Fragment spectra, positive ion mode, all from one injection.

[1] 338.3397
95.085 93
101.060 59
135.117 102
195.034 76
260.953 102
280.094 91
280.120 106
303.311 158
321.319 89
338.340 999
The ion is C22H44NO+. A better scan would help confirm this. Retention 523 s.

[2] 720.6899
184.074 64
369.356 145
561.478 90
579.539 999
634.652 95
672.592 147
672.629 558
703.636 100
Formula candidates: C46H90NO4+, score 0.22. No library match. Retention 536 s.

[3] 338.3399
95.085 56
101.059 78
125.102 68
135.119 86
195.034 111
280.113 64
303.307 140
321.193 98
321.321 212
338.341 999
The ion is C22H44NO+. Retention 548 s.

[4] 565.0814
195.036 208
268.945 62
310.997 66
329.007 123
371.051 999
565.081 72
Formula candidates: C16H27N2O16P2+, score 0.12. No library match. Retention 580 s.

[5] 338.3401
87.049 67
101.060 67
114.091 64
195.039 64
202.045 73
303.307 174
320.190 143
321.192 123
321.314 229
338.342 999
Best ion formula, uncertain: C22H44NO+. Retention 589 s.

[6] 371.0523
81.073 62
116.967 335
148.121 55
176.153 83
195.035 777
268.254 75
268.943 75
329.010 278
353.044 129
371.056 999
Reads as metal adduct ion. A better scan would help confirm this. Retention 653 s.

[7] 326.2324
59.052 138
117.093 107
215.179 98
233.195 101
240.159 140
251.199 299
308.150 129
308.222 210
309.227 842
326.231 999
The ion is C18H32NO4+. May be an in-source fragment. Retention 674 s.

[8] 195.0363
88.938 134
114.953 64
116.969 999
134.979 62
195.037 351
Reads as inorganic or metal-containing ion. Retention 676 s.

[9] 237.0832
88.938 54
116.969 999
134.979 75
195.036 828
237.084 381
Likely calcium adduct ion: CaC8H21O3S+. Retention 684 s.

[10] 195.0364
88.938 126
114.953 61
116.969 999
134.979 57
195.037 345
Reads as inorganic or metal-containing ion. Retention 689 s.

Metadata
Species: Homo sapiens
This injection: time: 3 months; method: positive mode; clinical group: stopped therapy within 6 months due to arthralgia; material: serum; treatment: aromatase inhibitor therapy
Data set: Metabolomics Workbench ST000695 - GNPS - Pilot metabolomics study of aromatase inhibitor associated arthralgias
